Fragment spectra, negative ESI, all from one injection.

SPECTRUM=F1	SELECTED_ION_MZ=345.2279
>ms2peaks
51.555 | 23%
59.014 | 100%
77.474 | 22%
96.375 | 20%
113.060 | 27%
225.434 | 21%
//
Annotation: Assigned ions: 113.060 C6H9O2-, 59.014 C2H3O2-. Composition C18H33O6-; not identified further. The spectrum may be mixed. Retention time: 20.5 min. CE 30.

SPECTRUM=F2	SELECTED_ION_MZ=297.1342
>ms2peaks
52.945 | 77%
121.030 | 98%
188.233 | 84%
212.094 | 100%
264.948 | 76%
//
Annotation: Composition C15H21O6-; not identified further. This scan alone may not settle the call. The spectrum may be mixed. Retention time: 20.5 min. CE 30.

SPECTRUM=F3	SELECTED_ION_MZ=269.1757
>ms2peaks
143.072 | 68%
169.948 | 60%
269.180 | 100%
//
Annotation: Composition C15H25O4-; not identified further. This scan alone may not settle the call. The spectrum may be mixed. Retention time: 20.5 min. CE 30.

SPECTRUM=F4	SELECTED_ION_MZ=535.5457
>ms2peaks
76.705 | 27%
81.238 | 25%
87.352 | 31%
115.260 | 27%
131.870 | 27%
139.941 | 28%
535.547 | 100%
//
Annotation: Tentative composition C36H71O2-. This scan alone may not settle the call. Some main peaks are unassigned, so the spectrum may be mixed. The spectrum may be mixed. Retention time: 20.6 min. CE 30.

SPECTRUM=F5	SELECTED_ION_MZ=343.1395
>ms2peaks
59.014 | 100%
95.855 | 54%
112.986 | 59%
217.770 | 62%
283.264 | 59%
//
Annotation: Tentative composition C16H23O8-. This ion alone may not settle the call. Some main peaks are unassigned, so the spectrum may be mixed. The spectrum may be mixed. Retention time: 20.6 min. CE 30.

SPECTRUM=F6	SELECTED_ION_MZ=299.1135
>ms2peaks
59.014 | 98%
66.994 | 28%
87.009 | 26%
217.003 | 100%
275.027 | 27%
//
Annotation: Tentative composition C14H19O7-. This scan alone may not settle the call. The spectrum may be mixed. Retention time: 20.7 min. CE 30.

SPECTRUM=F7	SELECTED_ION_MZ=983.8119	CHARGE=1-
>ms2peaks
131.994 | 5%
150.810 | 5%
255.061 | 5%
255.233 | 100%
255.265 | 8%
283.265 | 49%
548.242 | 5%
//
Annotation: Main product ions: 283.265 C18H35O2-, 255.233 C16H31O2-. Tentative composition C58H111O11-. Retention time: 20.7 min. CE 30.

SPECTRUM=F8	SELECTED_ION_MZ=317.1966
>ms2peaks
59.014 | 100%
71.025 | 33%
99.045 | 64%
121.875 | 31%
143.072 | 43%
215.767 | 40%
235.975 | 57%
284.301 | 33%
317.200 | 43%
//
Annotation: Main product ions: 143.072 C7H11O3-, 99.045 C5H7O2-, 59.014 C2H3O2-. Tentative composition C16H29O6-. The spectrum may be mixed. Retention time: 20.8 min. CE 30.

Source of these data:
Source: Caenorhabditis elegans
Mass spectrometer: Thermo Orbitrap ID-X Tribrid
Genotype: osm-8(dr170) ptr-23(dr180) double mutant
Material: whole worms (day 1 adults)
Medium: NGM plates with OP50, 51 mM NaCl
Time: day 1 adult
Method: negative mode lipidomics, C18
This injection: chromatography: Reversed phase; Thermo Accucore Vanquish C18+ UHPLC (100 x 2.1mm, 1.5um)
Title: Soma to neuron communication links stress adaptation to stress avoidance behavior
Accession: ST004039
